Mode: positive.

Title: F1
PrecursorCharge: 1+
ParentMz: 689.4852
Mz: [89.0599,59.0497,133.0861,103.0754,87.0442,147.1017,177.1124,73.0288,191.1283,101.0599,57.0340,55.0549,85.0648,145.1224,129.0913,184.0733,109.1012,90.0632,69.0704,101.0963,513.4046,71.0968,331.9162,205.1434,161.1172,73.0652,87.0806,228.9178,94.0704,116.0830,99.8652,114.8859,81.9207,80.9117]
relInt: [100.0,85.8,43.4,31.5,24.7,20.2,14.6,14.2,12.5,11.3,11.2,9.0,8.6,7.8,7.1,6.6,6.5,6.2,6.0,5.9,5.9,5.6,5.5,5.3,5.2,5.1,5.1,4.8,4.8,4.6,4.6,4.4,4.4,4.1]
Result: Small ions: 161.1172 C8H17O3+, 147.1017 C7H15O3+, 145.1224 C8H17O2+, 133.0861 C6H13O3+, 129.0913 C7H13O2+, 109.1012 C8H13+, 103.0754 C5H11O2+, 101.0963 C6H13O+, 101.0599 C5H9O2+, 89.0599 C4H9O2+, 87.0806 C5H11O+, 87.0442 C4H7O2+, 85.0648 C5H9O+, 73.0652 C4H9O+, 73.0288 C3H5O2+, 69.0704 C5H9+, 59.0497 C3H7O+, 57.0340 C3H5O+. Formula candidates: C37H69O11+ (93% of fragment height). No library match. RT = 405 s

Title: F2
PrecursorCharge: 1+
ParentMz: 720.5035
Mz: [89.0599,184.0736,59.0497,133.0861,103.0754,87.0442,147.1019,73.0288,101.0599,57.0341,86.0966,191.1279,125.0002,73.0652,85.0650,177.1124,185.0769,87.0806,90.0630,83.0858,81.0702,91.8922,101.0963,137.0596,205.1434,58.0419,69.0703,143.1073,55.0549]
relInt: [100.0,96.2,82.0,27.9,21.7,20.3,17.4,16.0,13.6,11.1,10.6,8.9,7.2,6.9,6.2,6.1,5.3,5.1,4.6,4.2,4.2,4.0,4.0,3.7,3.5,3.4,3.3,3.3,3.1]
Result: Small ions: 147.1019 C7H15O3+, 133.0861 C6H13O3+, 103.0754 C5H11O2+, 101.0599 C5H9O2+, 89.0599 C4H9O2+, 87.0806 C5H11O+, 87.0442 C4H7O2+, 86.0966 C5H12N+, 85.0650 C5H9O+, 73.0652 C4H9O+, 73.0288 C3H5O2+, 59.0497 C3H7O+. No formula scored well. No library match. RT = 413 s

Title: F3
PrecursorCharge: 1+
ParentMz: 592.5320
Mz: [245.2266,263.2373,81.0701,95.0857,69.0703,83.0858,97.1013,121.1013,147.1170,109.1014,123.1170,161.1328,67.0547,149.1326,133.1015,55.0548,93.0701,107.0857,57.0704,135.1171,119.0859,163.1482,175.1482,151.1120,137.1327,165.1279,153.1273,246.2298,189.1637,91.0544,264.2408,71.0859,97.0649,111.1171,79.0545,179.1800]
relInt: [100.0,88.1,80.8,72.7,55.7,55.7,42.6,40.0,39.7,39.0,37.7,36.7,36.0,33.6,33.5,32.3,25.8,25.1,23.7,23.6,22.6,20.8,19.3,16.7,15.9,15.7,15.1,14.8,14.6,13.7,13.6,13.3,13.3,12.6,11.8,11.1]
assignment: ["C18H29+","C18H31O+","C6H9+","C7H11+","C5H9+","C6H11+","C7H13+","C9H13+","C11H15+","C8H13+","C9H15+","C12H17+","C5H7+","C11H17+","C10H13+","C4H7+","C7H9+","C8H11+","C4H9+","C10H15+","C9H11+","C12H19+","C13H19+","C10H15O+","C10H17+","C11H17O+","C10H17O+",null,"C14H21+","C7H7+",null,"C5H11+","C6H9O+","C8H15+","C6H7+","C13H23+"]
Result: [M+NH4]+ of C37H66O4; a weak lead is CCCCCC=CCC=CCCCCC(CCC(=O)OC)OC(=O)CCCCCCCC=CCCCCCCCC or something close to it. Class: Fatty Acyls. RT = 441 s

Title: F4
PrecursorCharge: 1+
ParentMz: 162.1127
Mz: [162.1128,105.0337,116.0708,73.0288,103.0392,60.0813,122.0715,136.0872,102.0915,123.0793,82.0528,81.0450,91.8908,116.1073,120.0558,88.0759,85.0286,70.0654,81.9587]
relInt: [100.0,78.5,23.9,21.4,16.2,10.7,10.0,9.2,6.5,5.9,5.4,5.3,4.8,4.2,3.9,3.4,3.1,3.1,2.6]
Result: Mass differences fit C2H6O to 116.0708, C3H9N to 103.0392. Small ions: 116.1073 C6H14NO+, 116.0708 C5H10NO2+, 103.0392 C4H7O3+, 102.0915 C5H12NO+, 73.0288 C3H5O2+, 60.0813 C3H10N+. No formula scored well. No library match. RT = 491 s

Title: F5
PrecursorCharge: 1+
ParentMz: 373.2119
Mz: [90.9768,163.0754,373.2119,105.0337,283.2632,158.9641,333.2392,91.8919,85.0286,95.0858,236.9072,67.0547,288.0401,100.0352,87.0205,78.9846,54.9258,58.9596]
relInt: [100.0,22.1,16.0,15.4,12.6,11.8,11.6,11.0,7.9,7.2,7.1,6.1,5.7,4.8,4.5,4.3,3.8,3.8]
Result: Small ions: 95.0858 C7H11+, 85.0286 C4H5O2+, 67.0547 C5H7+. No formula scored well. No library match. RT = 382 s

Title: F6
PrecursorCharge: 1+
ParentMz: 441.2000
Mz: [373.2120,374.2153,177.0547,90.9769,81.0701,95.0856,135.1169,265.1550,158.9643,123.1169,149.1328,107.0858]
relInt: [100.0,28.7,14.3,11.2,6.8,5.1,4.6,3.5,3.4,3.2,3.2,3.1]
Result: Small ions: 95.0856 C7H11+, 81.0701 C6H9+. No formula scored well. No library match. RT = 379 s

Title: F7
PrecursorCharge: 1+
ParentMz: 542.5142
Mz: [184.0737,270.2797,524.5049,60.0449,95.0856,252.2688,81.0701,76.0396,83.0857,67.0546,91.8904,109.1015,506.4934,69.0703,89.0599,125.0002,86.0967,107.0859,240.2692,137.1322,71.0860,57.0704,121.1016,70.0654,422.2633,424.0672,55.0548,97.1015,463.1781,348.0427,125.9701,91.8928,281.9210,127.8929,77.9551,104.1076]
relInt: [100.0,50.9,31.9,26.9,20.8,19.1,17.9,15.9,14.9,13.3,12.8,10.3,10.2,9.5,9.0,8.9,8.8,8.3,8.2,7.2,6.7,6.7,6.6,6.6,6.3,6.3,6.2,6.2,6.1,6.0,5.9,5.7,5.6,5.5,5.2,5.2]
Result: Mass differences fit H2O to 524.5049, 2 H2O to 506.4934. Small ions: 137.1322 C10H17+, 121.1016 C9H13+, 109.1015 C8H13+, 107.0859 C8H11+, 104.1076 C5H14NO+, 97.1015 C7H13+, 95.0856 C7H11+, 89.0599 C4H9O2+, 86.0967 C5H12N+, 83.0857 C6H11+, 81.0701 C6H9+, 76.0396 C2H6NO2+, 71.0860 C5H11+, 70.0654 C4H8N+, 69.0703 C5H9+, 67.0546 C5H7+, 60.0449 C2H6NO+, 57.0704 C4H9+, 55.0548 C4H7+. No formula scored well. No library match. RT = 487 s

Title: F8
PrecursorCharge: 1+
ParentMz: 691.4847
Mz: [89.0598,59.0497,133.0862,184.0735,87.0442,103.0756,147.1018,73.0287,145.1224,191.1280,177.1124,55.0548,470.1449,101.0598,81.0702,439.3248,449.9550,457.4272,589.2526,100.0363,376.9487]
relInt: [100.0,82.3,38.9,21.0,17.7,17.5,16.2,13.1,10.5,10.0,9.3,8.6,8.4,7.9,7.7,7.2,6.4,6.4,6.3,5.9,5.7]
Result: Small ions: 147.1018 C7H15O3+, 145.1224 C8H17O2+, 133.0862 C6H13O3+, 103.0756 C5H11O2+, 101.0598 C5H9O2+, 89.0598 C4H9O2+, 87.0442 C4H7O2+, 81.0702 C6H9+, 73.0287 C3H5O2+, 59.0497 C3H7O+, 55.0548 C4H7+. No formula scored well. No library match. RT = 426 s

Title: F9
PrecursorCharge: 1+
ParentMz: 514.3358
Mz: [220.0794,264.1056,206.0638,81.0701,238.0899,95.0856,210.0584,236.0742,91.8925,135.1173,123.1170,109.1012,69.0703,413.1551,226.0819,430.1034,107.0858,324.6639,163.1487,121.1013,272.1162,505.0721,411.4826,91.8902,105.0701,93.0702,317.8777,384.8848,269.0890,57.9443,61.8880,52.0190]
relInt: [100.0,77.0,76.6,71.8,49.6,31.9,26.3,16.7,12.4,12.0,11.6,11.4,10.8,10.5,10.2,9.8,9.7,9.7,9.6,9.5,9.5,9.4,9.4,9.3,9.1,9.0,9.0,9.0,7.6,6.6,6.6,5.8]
assignment: ["C12H14NOS+","C14H18NO2S+","C11H12NOS+","C6H9+","C12H16NO2S+","C7H11+","C10H12NO2S+","C12H14NO2S+",null,"C10H15+","C9H15+","C8H13+","C5H9+",null,"C15H14S+•",null,"C8H11+",null,"C12H19+","C9H13+",null,null,null,null,"C8H9+","C7H9+",null,null,null,null,null,"C3H2N+"]
Result: Ion formula probably C31H48NO3S+. RT = 446 s

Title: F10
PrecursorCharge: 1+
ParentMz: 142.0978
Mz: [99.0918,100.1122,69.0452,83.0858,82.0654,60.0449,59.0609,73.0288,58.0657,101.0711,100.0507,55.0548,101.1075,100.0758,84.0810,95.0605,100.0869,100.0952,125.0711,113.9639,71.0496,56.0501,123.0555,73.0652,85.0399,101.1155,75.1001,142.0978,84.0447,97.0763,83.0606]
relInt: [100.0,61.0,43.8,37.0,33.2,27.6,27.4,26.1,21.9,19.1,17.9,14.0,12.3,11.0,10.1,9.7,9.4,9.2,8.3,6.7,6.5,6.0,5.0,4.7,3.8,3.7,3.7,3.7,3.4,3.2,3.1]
assignment: ["C5H11N2+",null,"C3H5N2+",null,"C5H8N+","C2H6NO+","C2H7N2+",null,"C3H8N+","C4H9N2O+","C3H6N3O+","C4H7+",null,"C5H10NO+","C5H10N+","C5H7N2+","C4H10N3+",null,"C6H9N2O+",null,null,"C3H6N+",null,"C4H9O+",null,null,null,"C6H12N3O+ precursor",null,null,null]
Result: Likely formula C6H11N3O ([M+H]+, ion C6H12N3O+). RT = 488 s

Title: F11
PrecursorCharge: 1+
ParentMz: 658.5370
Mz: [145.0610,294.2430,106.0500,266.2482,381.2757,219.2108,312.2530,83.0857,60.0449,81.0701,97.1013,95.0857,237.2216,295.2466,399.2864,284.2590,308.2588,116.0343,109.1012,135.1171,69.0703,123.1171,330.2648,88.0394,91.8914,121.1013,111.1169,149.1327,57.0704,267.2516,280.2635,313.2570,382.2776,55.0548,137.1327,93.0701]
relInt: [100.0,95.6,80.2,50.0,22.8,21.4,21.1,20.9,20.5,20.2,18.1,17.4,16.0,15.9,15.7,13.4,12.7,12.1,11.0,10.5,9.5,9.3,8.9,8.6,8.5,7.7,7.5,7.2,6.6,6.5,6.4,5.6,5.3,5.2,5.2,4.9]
assignment: ["C5H9N2O3+","C18H32NO2+","C3H8NO3+","C17H32NO+",null,"C16H27+","C18H34NO3+","C6H11+","C2H6NO+","C6H9+","C7H13+","C7H11+","C16H29O+",null,"C21H39N2O5+","C17H34NO2+","C19H34NO2+","C4H6NO3+","C8H13+","C10H15+","C5H9+","C9H15+","C18H36NO4+","C3H6NO2+",null,"C9H13+","C8H15+","C11H17+","C4H9+",null,"C18H34NO+",null,null,"C4H7+","C10H17+","C7H9+"]
Result: [M+NH4]+ of C36H68N2O7; a weak lead is CCCCCCCCCCCCCCCCCCC(=O)OC(CCCCC)CCCCCC(=O)NCC(=O)NC(CO)C(=O)O or something close to it. RT = 480 s

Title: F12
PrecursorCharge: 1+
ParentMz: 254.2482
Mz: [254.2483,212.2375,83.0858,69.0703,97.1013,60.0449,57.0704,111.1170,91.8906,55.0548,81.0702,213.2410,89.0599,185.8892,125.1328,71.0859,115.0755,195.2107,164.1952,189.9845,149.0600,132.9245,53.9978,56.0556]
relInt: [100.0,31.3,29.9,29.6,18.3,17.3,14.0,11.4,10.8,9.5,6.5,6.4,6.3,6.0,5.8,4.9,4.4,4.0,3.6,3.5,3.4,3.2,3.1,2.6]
assignment: ["C16H32NO+ precursor","C14H30N+","C6H11+","C5H9+","C7H13+","C2H6NO+","C4H9+","C8H15+",null,"C4H7+","C6H9+",null,null,null,"C9H17+","C5H11+",null,"C14H27+",null,null,null,null,null,null]
Result: Likely formula C16H31NO ([M+H]+, ion C16H32NO+). RT = 492 s

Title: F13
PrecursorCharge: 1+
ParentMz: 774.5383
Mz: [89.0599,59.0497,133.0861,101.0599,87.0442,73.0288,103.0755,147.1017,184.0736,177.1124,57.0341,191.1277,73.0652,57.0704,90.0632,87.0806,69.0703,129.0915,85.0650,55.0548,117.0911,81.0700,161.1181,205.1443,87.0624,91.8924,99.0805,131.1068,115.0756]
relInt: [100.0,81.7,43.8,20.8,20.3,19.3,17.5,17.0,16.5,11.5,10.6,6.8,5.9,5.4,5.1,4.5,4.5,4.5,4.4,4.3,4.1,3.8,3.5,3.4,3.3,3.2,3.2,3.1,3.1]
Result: Small ions: 147.1017 C7H15O3+, 133.0861 C6H13O3+, 103.0755 C5H11O2+, 101.0599 C5H9O2+, 89.0599 C4H9O2+, 87.0442 C4H7O2+, 73.0652 C4H9O+, 73.0288 C3H5O2+, 59.0497 C3H7O+, 57.0704 C4H9+. No formula scored well. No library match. RT = 402 s

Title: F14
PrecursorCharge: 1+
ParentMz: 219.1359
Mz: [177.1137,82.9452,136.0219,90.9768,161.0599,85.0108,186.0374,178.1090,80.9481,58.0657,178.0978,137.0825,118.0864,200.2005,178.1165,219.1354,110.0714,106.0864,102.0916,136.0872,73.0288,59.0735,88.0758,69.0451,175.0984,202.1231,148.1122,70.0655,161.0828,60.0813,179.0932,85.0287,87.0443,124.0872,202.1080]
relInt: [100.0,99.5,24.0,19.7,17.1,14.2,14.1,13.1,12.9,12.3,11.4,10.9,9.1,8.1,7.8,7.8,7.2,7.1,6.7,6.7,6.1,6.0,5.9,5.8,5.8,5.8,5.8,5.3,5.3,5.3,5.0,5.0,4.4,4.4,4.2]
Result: The ion is C10H15N6+. A better scan would help confirm this. RT = 488 s

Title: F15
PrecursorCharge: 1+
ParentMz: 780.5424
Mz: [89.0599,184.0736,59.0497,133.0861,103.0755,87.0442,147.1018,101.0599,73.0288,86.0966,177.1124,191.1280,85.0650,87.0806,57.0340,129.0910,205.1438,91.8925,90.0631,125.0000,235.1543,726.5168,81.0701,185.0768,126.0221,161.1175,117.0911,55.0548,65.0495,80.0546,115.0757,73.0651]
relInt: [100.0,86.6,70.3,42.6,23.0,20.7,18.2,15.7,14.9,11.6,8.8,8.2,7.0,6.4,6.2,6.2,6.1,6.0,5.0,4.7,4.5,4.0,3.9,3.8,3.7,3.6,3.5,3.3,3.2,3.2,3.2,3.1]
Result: Small ions: 147.1018 C7H15O3+, 133.0861 C6H13O3+, 129.0910 C7H13O2+, 103.0755 C5H11O2+, 101.0599 C5H9O2+, 89.0599 C4H9O2+, 87.0806 C5H11O+, 87.0442 C4H7O2+, 86.0966 C5H12N+, 85.0650 C5H9O+, 73.0288 C3H5O2+, 59.0497 C3H7O+, 57.0340 C3H5O+. No formula scored well. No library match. RT = 402 s

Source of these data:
Source: Mus musculus
Acquired on: Q Exactive
Study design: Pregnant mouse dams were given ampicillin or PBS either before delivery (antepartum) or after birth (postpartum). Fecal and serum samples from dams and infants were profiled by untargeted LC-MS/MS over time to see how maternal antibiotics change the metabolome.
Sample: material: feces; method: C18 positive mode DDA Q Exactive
Dataset: Maternal Infant Mouse Antibiotics
